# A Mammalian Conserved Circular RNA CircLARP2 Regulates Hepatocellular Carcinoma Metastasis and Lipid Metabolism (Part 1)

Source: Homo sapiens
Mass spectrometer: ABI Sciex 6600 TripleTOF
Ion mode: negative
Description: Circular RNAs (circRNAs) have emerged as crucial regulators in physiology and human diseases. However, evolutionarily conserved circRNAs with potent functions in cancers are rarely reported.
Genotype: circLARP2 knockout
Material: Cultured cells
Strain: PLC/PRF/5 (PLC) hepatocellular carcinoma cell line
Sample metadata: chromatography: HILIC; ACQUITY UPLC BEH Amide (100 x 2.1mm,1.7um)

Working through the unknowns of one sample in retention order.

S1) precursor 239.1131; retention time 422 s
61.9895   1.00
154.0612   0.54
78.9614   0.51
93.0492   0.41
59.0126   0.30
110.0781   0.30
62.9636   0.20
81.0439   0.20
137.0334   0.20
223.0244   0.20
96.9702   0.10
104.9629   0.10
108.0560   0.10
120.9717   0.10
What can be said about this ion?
Ion formula C10H15N4O3-; adduct and structure open. This scan alone may not settle the call. The spectrum may be mixed.

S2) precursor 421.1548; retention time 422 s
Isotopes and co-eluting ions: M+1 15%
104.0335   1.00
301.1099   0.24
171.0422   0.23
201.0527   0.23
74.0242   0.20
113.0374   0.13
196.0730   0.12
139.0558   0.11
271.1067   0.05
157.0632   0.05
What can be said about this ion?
Ion C15H25N4O10-, likely [M-H]- of C15H26N4O10; structure open.
Peaks:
- 74.0242: C2H4NO2-
- 139.0558: C11H7-
- 196.0730: C8H10N3O3-
- 201.0527: C7H9N2O5-

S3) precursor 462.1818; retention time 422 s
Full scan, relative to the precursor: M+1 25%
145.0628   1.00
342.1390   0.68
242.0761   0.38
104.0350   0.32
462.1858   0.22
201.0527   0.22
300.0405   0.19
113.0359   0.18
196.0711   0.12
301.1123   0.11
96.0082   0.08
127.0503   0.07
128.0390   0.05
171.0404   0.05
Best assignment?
By mass alone: 104.0350 C3H6NO3-. No confident formula. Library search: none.

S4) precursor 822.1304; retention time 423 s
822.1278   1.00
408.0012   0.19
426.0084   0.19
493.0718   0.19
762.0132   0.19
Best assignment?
Tentatively Propionyl-CoA, CCC(=O)SCCNC(=O)CCNC(=O)C(O)C(C)(C)COP(=O)(O)OP(=O)(O)OCC1OC(n2cnc3c(N)ncnc32)C(O)C1OP(=O)(O)O (C24H40N7O17P3S, [M-H]-). The spectrum may be mixed.
Possible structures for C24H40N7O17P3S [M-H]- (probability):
- Propionyl-CoA, CCC(=O)SCCNC(=O)CCNC(=O)C(O)C(C)(C)COP(=O)(O)OP(=O)(O)OCC1OC(n2cnc3c(N)ncnc32)C(O)C1OP(=O)(O)O (0.57)
- CC(=O)CSCCNC(=O)CCNC(=O)C(O)C(C)(C)COP(=O)(O)OP(=O)(O)OCC1OC(n2cnc3c(N)ncnc32)C(O)C1OP(=O)(O)O (0.08)
- CSC(=O)CCCNC(=O)CCNC(=O)C(O)C(C)(C)COP(=O)(O)OP(=O)(O)OCC1OC(n2cnc3c(N)ncnc32)C(O)C1OP(=O)(O)O (0.03)
- none of these (0.32)

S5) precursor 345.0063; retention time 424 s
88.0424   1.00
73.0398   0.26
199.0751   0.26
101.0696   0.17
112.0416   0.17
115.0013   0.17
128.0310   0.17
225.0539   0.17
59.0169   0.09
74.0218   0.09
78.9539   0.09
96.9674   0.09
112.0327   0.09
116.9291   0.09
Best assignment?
Reads as inorganic or metal-containing ion. This scan alone may not settle the call.

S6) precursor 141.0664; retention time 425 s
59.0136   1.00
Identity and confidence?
Tentative composition C6H9N2O2-. May be an in-source fragment. The spectrum may be mixed.
Peaks:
- 59.0136: C2H3O2- loss of C4H6N2

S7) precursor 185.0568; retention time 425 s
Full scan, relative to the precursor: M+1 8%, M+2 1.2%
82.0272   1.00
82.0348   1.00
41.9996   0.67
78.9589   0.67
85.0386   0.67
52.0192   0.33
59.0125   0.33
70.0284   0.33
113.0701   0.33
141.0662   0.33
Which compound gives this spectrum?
Ion formula C7H9N2O4-; adduct and structure open. This scan alone may not settle the call.

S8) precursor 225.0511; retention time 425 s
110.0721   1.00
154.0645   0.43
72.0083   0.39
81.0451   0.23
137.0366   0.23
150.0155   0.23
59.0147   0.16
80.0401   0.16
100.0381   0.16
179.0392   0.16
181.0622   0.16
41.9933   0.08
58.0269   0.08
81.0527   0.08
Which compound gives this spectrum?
Tentative composition C7H10N2NaO5-. Another ion of the same compound would help confirm this. The spectrum may be mixed.
Peaks:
- 59.0147: C2H3O2-
- 72.0083: C2H2NO2-
- 81.0451: C4H5N2-
- 100.0381: C2H7NNaO2-
- 137.0366: C6H5N2O2- loss of CH5NaO3
- 150.0155: C5H5NNaO3- loss of C2H5NO2

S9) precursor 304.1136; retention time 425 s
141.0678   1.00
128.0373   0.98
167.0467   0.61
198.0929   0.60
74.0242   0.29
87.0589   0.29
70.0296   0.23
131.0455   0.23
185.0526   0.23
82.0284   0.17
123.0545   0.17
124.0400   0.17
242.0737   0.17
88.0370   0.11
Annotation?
Ion C11H18N3O7-, likely [M-H]- of C11H19N3O7; structure open. This scan alone may not settle the call.
Peaks:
- 70.0296: C3H4NO-
- 74.0242: C2H4NO2-
- 82.0284: C4H4NO-
- 123.0545: C6H7N2O-
- 124.0400: C6H6NO2-
- 131.0455: C4H7N2O3-
- 141.0678: C6H9N2O2-
- 167.0467: C7H7N2O3-

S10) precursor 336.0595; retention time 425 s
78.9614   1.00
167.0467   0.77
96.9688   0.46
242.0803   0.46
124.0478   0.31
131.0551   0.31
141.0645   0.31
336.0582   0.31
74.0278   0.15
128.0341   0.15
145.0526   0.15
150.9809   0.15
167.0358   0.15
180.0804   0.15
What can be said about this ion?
Ion C10H15N3O8P-, likely [M-H]- of C10H16N3O8P; structure open. This scan alone may not settle the call.
Possible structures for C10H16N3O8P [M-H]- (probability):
- 5-methylcytidine 5'-monophosphate, Cc1cn(C2OC(COP(=O)(O)O)C(O)C2O)c(O)nc1=N (0.35)
- N(3)-methylcytidine 5'-monophosphate, Cn1c(=N)ccn(C2OC(COP(=O)(O)O)C(O)C2O)c1=O (0.03)
- none of these (0.62)
Peaks:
- 96.9688: H2O4P-
- 128.0341: C5H6NO3-
- 150.9809: C3H4O5P-
- 336.0582: C10H15N3O8P- precursor

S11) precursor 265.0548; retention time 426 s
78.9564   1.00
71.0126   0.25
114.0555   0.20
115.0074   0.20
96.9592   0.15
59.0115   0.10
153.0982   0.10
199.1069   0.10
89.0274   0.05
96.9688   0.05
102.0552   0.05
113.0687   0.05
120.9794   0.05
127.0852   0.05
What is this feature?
Reads as inorganic or metal-containing ion. The spectrum may be mixed.

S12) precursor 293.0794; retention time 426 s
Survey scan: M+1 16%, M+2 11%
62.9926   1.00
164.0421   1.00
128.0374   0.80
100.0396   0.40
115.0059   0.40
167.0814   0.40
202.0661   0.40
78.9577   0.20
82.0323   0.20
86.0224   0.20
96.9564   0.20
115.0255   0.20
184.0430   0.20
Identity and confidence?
Tentative composition C10H17N2O6S-. This scan alone may not settle the call.
Possible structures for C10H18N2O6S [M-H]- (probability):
- gamma-Glutamyl-methionine sulfoxide, C[S+]([O-])CCC(NC(=O)CCC(N)C(=O)O)C(=O)O (0.17)
- none of these (0.83)
Peaks:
- 100.0396: C4H6NO2-
- 167.0814: C8H11N2O2-
- 184.0430: C8H10NO2S-

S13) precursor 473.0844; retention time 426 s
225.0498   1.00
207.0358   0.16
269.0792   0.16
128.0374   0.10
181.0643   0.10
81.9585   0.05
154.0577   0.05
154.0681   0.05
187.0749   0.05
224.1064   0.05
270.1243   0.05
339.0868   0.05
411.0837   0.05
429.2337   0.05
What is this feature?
Tentative formulas, best first: C18H21N2O11S- (score 0.20, explains 90%); C22H21N2O6S2- (score 0.09, explains 90%). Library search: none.

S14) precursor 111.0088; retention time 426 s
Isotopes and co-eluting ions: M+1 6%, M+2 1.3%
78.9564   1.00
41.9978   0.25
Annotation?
Ion formula C5H3O3-; adduct and structure open. This scan alone may not settle the call. Much of the strong signal is not assigned to this ion.

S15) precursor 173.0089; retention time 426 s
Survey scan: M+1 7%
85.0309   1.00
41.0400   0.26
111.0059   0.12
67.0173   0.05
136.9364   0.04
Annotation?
Ion formula C6H5O6-; adduct and structure open. Another ion of the same compound would help confirm this.
